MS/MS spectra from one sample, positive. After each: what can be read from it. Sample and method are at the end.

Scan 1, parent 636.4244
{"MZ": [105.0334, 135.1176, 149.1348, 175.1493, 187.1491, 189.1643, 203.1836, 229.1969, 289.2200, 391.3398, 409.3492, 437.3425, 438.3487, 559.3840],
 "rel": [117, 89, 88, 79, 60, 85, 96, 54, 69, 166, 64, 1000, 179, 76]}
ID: Tentative composition C39H58NO6+. (p = 0.57). Retention time: 13.3 min.
Peak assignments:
  105.0334 C7H5O+
  187.1491 C14H19+
  189.1643 C14H21+
  229.1969 C17H25+
  409.3492 C29H45O+
  437.3425 C30H45O2+

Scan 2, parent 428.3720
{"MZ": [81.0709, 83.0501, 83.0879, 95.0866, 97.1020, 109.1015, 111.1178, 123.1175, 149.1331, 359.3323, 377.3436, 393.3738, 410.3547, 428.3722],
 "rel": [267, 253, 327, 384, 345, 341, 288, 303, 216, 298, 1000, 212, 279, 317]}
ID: C25H50NO4+; most likely C25H46O4 as [M+NH4]+. No structure assigned. (p = 0.84). Retention time: 13.3 min.
Peak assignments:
  81.0709 C6H9+
  83.0501 C5H7O+
  95.0866 C7H11+
  97.1020 C7H13+
  109.1015 C8H13+
  111.1178 C8H15+
  428.3722 precursor

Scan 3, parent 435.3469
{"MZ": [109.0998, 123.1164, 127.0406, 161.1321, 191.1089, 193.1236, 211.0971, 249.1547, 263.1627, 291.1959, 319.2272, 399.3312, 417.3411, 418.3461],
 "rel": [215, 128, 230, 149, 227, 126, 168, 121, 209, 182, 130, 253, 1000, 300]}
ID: Tentative composition C27H47O4+. Retention time: 13.3 min.

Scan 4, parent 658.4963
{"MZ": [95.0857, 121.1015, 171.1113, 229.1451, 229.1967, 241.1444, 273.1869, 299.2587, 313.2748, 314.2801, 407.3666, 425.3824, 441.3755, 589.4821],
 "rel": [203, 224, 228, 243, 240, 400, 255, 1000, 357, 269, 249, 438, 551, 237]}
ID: No formula scored well. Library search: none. Retention time: 13.4 min.

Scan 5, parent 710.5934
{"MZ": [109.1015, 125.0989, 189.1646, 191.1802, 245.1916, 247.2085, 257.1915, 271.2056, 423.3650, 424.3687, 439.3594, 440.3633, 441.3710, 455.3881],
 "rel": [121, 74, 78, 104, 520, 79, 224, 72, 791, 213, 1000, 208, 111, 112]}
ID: Low-mass fragments fit 109.1015 C8H13+. No formula scored well. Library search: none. Retention time: 13.4 min.

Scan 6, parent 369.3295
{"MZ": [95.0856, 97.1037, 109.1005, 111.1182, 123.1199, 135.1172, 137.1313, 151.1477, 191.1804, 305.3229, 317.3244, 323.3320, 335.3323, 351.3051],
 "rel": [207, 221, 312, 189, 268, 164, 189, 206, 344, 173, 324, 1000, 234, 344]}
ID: Low-mass fragments fit 111.1182 C8H15+. No formula scored well. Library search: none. Retention time: 13.4 min.

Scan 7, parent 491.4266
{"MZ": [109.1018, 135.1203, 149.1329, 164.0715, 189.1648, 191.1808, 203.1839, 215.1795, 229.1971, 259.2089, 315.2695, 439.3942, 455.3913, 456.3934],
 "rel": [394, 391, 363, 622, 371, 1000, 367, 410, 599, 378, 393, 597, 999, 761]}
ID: Low-mass fragments fit 109.1018 C8H13+. Formula candidates: C29H55N4O2+ (82% of fragment height). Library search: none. Retention time: 13.4 min.

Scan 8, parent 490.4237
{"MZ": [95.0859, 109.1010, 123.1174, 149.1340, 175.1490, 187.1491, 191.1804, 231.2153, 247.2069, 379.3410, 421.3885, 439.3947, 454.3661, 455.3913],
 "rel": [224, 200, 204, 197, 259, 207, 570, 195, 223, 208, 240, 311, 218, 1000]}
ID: Tentative composition C31H56NO3+. (p = 0.57). Retention time: 13.4 min.
Peak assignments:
  95.0859 C7H11+
  109.1010 C8H13+
  187.1491 C14H19+
  191.1804 C14H23+
  247.2069 C17H27O+
  455.3913 C31H51O2+ loss of H2O + NH3

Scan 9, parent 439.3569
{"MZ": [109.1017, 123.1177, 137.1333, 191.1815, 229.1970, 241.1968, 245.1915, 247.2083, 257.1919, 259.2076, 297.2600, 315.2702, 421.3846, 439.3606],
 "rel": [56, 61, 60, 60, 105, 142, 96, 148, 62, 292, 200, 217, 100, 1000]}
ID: C30H47O2+; most likely C30H46O2 as [M+H]+. No structure assigned. This scan alone may not settle the call. (p = 0.81). Retention time: 13.4 min.
Peak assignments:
  109.1017 C8H13+
  137.1333 C10H17+
  229.1970 C17H25+
  241.1968 C18H25+
  245.1915 C17H25O+
  257.1919 C18H25O+
  259.2076 C18H27O+
  297.2600 C22H33+
  315.2702 C22H35O+
  439.3606 precursor

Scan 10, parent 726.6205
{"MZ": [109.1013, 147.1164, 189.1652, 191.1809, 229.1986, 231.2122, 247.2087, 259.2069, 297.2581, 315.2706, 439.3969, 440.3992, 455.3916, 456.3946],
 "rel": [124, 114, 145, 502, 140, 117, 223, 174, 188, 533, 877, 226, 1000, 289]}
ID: Formula candidates: C50H80NO2+ (91% of fragment height). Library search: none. Retention time: 13.4 min.

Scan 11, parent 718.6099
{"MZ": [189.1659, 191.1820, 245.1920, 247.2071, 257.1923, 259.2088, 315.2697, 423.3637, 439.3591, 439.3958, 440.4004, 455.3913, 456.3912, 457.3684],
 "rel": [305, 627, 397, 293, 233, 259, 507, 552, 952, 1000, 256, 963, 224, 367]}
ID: No formula scored well. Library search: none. Retention time: 13.4 min.

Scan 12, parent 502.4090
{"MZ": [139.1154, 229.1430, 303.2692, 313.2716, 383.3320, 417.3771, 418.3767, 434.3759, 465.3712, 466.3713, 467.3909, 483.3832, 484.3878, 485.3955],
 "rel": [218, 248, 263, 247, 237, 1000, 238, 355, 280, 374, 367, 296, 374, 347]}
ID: Tentative composition C28H56NO6+. This scan alone may not settle the call. Retention time: 13.5 min.

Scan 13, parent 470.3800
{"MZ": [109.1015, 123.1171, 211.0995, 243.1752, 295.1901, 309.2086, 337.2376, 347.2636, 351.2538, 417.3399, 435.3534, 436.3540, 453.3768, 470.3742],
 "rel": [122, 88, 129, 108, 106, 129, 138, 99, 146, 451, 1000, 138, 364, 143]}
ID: Low-mass fragments fit 109.1015 C8H13+. No formula scored well. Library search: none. Retention time: 13.5 min.

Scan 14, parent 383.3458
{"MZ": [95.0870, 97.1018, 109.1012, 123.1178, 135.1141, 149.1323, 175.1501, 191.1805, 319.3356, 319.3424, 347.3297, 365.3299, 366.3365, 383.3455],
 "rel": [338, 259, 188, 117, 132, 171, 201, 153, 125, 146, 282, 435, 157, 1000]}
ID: Low-mass fragments fit 97.1018 C7H13+, 95.0870 C7H11+. No formula scored well. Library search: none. Retention time: 13.6 min.

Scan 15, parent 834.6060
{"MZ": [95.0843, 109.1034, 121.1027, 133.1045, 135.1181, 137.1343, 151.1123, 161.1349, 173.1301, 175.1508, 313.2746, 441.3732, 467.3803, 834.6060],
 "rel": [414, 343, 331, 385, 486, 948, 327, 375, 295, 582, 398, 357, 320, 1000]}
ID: No formula scored well. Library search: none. Retention time: 13.7 min.

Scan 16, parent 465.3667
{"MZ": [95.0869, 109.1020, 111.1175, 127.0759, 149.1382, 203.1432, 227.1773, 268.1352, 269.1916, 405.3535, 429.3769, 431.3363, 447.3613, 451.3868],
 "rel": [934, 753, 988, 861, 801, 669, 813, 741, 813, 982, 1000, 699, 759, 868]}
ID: Tentative composition C30H50NaO2+. This ion alone may not settle the call. Retention time: 13.8 min.

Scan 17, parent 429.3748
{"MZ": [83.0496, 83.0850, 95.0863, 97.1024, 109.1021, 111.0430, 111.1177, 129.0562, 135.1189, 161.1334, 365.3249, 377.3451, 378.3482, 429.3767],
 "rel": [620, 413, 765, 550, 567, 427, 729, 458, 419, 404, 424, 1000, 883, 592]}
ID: Tentative composition C29H49O2+. This scan alone may not settle the call. (p = 0.84). Retention time: 13.8 min.
Peak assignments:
  83.0496 C5H7O+
  83.0850 C6H11+
  95.0863 C7H11+
  97.1024 C7H13+
  109.1021 C8H13+
  111.0430 C6H7O2+
  111.1177 C8H15+
  377.3451 C25H45O2+ loss of C4H4
  429.3767 precursor

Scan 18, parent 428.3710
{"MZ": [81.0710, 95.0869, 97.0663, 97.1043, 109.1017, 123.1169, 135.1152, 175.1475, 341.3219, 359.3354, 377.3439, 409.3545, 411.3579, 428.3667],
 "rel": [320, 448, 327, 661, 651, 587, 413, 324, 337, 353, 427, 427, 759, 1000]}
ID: Low-mass fragments fit 109.1017 C8H13+, 97.0663 C6H9O+, 95.0869 C7H11+, 81.0710 C6H9+. No formula scored well. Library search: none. Retention time: 13.9 min.

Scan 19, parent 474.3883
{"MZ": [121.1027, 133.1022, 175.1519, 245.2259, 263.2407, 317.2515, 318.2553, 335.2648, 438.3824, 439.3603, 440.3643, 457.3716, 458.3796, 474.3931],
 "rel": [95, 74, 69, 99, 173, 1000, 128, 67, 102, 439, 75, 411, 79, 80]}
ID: C30H52NO3+; most likely C30H48O3 as [M+NH4]+. No structure assigned. Some main peaks are unassigned, so the spectrum may be mixed. Retention time: 13.9 min.

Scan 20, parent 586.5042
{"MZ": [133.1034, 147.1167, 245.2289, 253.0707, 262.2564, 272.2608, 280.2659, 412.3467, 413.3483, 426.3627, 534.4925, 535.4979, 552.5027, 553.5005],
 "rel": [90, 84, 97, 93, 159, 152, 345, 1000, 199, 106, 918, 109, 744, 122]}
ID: Tentative composition C34H68NO6+. Retention time: 13.9 min.

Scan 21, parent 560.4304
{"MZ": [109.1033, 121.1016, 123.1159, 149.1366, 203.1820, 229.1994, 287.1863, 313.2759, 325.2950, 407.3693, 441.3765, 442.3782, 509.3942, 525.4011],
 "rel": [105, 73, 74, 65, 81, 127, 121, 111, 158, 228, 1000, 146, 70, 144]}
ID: Tentative composition C34H58NO5+. (p = 0.54). Retention time: 14.0 min.
Peak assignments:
  287.1863 C15H27O5+
  407.3693 C30H47+
  441.3765 C30H49O2+
Ranked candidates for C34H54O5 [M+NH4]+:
  13% CC1(C)CCC23CCC4(C)C(CCC5C6(C)CCC(OC(=O)CCC(=O)O)C(C)(C)C6CCC54C)C2C1OC3
  6% C=C(C)C1CCC2(C(=O)OCC(=O)OCC)CCC3(C)C(CCC4C5(C)CCC(O)C(C)(C)C5CCC43C)C12
  6% C=C(C)C1CCC2(CO)CCC3(C)C(CCC4C5(C)CCC(OC(=O)CCC(=O)O)C(C)(C)C5CCC43C)C12
  75% not listed

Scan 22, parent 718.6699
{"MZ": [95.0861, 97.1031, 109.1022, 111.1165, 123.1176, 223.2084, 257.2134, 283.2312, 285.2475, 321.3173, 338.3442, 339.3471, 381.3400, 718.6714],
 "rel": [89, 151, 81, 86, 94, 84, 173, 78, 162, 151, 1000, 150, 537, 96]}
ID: Low-mass fragments fit 111.1165 C8H15+, 109.1022 C8H13+, 95.0861 C7H11+. Formula candidates: C46H88NO4+ (84% of fragment height). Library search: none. Retention time: 14.2 min.

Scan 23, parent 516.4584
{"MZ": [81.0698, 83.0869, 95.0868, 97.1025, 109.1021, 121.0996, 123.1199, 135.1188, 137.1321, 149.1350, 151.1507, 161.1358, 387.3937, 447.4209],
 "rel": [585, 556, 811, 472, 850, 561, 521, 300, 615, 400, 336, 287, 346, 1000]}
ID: Low-mass fragments fit 109.1021 C8H13+, 97.1025 C7H13+, 95.0868 C7H11+, 83.0869 C6H11+. Formula candidates: C30H62NO5+ (62% of fragment height). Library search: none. Retention time: 14.2 min.

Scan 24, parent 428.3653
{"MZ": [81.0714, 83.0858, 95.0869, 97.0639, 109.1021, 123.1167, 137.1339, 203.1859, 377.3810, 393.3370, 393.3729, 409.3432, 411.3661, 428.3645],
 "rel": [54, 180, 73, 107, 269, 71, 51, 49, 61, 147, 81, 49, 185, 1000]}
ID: Low-mass fragments fit 137.1339 C10H17+, 109.1021 C8H13+, 95.0869 C7H11+, 83.0858 C6H11+, 81.0714 C6H9+. No formula scored well. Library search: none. Retention time: 14.2 min.

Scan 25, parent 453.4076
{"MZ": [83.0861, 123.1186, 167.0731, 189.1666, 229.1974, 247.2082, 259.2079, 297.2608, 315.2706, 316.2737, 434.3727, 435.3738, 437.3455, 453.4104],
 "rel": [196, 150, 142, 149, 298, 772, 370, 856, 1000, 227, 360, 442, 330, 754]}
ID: Low-mass fragments fit 83.0861 C6H11+. No formula scored well. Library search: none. Retention time: 14.3 min.

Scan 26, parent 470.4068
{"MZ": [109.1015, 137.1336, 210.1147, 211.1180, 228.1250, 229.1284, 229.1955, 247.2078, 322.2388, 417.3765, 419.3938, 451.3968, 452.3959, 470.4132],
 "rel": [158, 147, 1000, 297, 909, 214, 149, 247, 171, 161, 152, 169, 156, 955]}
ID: Neutral losses: H2O to 452.3959. Low-mass fragments fit 137.1336 C10H17+, 109.1015 C8H13+. No formula scored well. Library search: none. Retention time: 14.4 min.

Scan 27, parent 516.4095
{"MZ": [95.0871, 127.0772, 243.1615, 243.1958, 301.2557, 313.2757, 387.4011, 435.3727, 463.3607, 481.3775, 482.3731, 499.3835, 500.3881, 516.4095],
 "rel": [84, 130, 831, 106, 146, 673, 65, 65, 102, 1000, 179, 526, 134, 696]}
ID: Neutral losses: NH3 to 499.3835. Low-mass fragments fit 95.0871 C7H11+. No formula scored well. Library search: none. Retention time: 14.5 min.

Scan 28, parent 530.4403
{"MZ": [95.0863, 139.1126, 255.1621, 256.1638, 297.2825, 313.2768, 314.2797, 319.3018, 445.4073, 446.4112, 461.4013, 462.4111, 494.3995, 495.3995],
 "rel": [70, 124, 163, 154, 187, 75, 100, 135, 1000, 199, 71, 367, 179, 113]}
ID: Neutral losses: H2O + NH3 to 495.3995. Formula candidates: C30H60NO6+ (86% of fragment height). Under C30H60NO6+: fragments: 495.3995 C30H55O5+, 462.4111 C26H56NO5+, 313.2768 C19H37O3+, 139.1126 C9H15O+, 95.0863 C7H11+. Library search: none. Retention time: 14.5 min.

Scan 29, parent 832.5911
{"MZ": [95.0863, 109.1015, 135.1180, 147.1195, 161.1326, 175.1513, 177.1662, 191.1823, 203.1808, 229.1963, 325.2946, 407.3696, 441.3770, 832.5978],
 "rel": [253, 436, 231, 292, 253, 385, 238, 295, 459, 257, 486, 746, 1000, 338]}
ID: Low-mass fragments fit 109.1015 C8H13+, 95.0863 C7H11+. No formula scored well. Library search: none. Retention time: 14.7 min.

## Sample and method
Source given for the study: eudicotyledons
Instrument: Maxis II q-TOF
Preparation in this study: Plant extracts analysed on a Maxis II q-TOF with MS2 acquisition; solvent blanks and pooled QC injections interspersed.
Study: Various plant parts
